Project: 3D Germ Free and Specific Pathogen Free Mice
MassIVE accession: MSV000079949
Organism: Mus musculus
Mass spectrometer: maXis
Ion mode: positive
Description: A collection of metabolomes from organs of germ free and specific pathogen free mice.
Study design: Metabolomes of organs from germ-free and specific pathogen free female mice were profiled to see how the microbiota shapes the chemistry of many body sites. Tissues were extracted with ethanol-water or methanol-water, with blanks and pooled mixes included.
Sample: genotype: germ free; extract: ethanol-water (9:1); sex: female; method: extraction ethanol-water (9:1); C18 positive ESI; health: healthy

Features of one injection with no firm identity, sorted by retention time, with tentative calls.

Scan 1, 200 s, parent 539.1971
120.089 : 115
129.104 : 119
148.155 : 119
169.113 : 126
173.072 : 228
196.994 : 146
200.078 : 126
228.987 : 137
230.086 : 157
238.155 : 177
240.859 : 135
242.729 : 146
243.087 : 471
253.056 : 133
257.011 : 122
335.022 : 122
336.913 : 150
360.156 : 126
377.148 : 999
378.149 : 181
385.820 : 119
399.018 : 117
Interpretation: Best ion formula, uncertain: C23H31N4O11+. (p = 0.51).
Peak assignments: 360.156 C18H22N3O5+; 335.022 C9H9N3O11+•; 238.155 C12H20N3O2+; 200.078 C8H12N2O4+•

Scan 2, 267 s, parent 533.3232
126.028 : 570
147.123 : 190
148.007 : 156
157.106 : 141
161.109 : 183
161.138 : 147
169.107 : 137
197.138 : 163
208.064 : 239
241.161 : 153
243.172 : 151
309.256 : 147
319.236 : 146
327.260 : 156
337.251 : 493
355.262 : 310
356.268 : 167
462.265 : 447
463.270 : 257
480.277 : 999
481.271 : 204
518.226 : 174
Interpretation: [M+NH4]+ of C26H45NO7S; a weak lead is Taurocholic acid, CC(CCC(=O)NCCS(=O)(=O)O)C1CCC2C3C(O)CC4CC(O)CCC4(C)C3CC(O)C12C or something close to it. Class: Steroids and steroid derivatives. (p = 0.58).
Peak assignments: 481.271 C25H41N2O5S+ (loss of CH8O2); 480.277 C26H42NO5S+ (loss of 2 H2O + NH3); 463.270 C23H43O7S+ (loss of C3H6N2); 355.262 C24H35O2+; 319.236 C19H31N2O2+; 309.256 C23H33+; 243.172 C12H23N2O3+; 241.161 C14H25OS+; 208.064 C7H14NO4S+; 148.007 C4H6NO3S+
Ranked candidates for C26H45NO7S [M+NH4]+: taurohyocholic acid, CC(CCC(=O)NCCS(=O)(=O)O)C1CCC2C3C(O)C(O)C4CC(O)CCC4(C)C3CCC12C 14%; Taurocholic acid, CC(CCC(=O)NCCS(=O)(=O)O)C1CCC2C3C(O)CC4CC(O)CCC4(C)C3CC(O)C12C 10%; CC(CCC(=O)NCCS(=O)(=O)O)C1CCC2C3(O)CCC4CC(O)CCC4(C)C3CC(O)C12C 5%; CC(CCC(=O)NCCS(=O)(=O)O)C1CCC2C3CC(O)C4CC(O)CCC4(C)C3CC(O)C12C 4%; other 67%

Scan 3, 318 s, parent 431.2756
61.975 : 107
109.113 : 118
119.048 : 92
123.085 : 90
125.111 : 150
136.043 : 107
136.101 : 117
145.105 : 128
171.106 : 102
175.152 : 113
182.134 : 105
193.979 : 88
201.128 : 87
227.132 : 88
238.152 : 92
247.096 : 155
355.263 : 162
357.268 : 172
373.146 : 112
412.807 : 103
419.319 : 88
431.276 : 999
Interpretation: Best ion formula, uncertain: C24H40NaO5+. This scan alone may not settle the call. Some main peaks are unassigned, so the spectrum may be mixed.

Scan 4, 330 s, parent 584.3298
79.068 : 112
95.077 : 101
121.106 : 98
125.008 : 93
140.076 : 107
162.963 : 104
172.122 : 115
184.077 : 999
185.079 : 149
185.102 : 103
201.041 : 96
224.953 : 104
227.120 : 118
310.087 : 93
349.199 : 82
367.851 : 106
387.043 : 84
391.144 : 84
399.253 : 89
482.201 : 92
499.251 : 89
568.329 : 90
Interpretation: Best ion formula, uncertain: C30H51NO8P+. This scan alone may not settle the call. (p = 0.82).
Peak assignments: 349.199 C20H29O5+

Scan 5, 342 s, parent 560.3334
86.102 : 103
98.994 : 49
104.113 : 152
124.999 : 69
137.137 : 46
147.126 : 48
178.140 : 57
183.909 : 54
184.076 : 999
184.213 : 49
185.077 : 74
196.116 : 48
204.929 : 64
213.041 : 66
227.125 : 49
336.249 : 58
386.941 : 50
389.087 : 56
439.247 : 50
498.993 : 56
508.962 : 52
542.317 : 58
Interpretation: A weak lead: LPC 20:4;O, C28H50NO8P, [M+H]+. (p = 0.58).
Peak assignments: 439.247 C20H40O8P+; 124.999 C2H6O4P+

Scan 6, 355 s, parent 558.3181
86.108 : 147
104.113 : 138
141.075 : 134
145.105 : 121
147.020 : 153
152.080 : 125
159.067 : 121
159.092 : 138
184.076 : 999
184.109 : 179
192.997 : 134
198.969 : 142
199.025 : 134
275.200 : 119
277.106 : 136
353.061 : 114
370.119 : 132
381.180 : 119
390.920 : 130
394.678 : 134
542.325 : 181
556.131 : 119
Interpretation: Best ion formula, uncertain: C28H49NO8P+. (p = 0.84).
Peak assignments: 370.119 C17H23O7P+•; 275.200 C18H27O2+; 184.109 C6H19NO3P+; 147.020 C5H8O3P+

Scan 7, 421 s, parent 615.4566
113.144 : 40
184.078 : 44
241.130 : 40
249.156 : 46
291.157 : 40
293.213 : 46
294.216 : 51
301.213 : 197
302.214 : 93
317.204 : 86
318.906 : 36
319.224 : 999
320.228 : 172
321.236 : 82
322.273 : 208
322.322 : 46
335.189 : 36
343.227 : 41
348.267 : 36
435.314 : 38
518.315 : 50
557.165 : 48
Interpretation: Best ion formula, uncertain: C36H64NaO6+. This scan alone may not settle the call. (p = 0.80).
Peak assignments: 319.224 C18H32NaO3+; 301.213 C18H30NaO2+; 293.213 C18H29O3+

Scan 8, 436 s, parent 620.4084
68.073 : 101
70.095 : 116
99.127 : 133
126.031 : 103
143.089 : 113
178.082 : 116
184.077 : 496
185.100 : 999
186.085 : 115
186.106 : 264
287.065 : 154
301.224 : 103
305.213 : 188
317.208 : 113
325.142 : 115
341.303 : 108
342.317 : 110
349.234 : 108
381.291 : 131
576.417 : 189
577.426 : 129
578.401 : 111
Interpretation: Precursor loses C2H2O to 578.401, CO2 to 576.417.

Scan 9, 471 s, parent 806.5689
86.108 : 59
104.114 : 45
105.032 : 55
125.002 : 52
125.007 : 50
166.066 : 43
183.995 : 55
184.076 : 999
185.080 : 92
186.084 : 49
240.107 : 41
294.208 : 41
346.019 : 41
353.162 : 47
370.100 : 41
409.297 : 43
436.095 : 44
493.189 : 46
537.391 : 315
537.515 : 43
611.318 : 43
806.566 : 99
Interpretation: Ion C46H81NO8P+, likely [M+H]+ of C46H80NO8P; structure open. Class: Glycerophospholipids. (p = 0.99).
Peak assignments: 806.566 C46H81NO8P+ (precursor); 294.208 C17H28NO3+; 166.066 C12H8N+

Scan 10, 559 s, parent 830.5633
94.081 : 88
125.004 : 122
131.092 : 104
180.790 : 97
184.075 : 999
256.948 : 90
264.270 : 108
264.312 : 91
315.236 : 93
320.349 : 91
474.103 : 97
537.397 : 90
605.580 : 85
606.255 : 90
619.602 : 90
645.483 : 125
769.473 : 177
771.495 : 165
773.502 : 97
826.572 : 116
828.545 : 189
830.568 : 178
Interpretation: Best ion formula, uncertain: C48H81NO8P+. This scan alone may not settle the call. (p = 0.76).
Peak assignments: 830.568 C48H81NO8P+ (precursor); 771.495 C45H72O8P+ (loss of C3H9N); 645.483 C36H70O7P+; 537.397 C35H53O4+

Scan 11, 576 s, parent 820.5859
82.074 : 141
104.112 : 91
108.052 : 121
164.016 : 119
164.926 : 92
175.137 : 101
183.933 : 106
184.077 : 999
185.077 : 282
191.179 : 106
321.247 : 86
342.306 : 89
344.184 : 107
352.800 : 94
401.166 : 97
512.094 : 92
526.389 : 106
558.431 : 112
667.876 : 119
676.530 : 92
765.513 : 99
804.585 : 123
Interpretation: Best ion formula, uncertain: C47H83NO8P+.
Peak assignments: 558.431 C31H61NO5P+; 191.179 C14H23+

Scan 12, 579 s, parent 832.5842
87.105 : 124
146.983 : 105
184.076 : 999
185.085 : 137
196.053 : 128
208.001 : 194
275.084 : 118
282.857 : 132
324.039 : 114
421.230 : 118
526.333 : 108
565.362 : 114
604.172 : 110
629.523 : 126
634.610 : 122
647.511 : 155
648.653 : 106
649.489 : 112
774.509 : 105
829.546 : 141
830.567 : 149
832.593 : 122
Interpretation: Ion C48H83NO8P+, likely [M+H]+ of C48H82NO8P; structure open. (p = 0.75).
Peak assignments: 832.593 C48H83NO8P+ (precursor); 774.509 C44H73NO8P+ (loss of C4H10); 324.039 C14H13O7P+•; 208.001 C5H7NO6P+; 185.085 C12H11NO+•

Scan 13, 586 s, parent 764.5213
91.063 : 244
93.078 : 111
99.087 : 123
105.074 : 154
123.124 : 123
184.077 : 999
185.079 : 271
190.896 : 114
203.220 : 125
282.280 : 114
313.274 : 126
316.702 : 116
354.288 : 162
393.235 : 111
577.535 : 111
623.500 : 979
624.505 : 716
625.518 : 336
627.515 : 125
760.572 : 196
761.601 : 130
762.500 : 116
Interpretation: Best ion formula, uncertain: C43H75NO8P+.

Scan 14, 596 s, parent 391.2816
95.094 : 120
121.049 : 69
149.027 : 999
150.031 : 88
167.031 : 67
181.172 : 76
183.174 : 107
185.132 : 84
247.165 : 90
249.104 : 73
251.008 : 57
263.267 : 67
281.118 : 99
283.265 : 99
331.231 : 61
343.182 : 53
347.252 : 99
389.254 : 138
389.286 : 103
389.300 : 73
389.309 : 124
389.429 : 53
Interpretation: The ion is C24H39O4+. This scan alone may not settle the call. Some main peaks are unassigned, so the spectrum may be mixed.

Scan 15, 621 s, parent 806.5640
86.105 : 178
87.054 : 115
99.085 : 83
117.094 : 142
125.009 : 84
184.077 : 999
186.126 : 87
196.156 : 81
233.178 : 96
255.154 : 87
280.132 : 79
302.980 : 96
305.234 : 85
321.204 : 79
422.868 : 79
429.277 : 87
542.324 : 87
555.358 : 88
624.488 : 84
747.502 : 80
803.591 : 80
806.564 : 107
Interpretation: Best ion formula, uncertain: C46H81NO8P+. This scan alone may not settle the call.

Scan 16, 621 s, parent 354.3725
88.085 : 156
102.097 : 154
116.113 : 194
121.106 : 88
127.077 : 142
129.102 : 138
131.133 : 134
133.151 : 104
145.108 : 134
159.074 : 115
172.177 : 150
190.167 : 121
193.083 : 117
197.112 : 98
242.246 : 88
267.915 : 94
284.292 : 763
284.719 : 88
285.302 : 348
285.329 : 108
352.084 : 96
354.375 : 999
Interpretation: The ion is C23H48NO+. This scan alone may not settle the call.

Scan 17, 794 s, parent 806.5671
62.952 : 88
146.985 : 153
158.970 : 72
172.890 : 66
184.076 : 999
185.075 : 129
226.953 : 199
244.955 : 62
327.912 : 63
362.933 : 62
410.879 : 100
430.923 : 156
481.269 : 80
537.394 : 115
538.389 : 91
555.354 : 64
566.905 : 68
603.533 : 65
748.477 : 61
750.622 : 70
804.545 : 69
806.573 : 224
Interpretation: Ion C46H81NO8P+, likely [M+H]+ of C46H80NO8P; structure open. Class: Glycerophospholipids. (p = 0.84).
Peak assignments: 806.573 C46H81NO8P+ (precursor); 603.533 C39H71O4+; 481.269 C26H42O6P+; 158.970 CH4O7P+; 146.985 C4H4O4P+

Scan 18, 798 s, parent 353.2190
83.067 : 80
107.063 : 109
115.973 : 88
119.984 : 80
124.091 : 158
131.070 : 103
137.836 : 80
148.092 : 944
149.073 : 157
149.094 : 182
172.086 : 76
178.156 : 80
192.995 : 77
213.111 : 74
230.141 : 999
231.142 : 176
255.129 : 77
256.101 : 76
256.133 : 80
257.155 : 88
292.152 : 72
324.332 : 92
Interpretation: Not annotated.
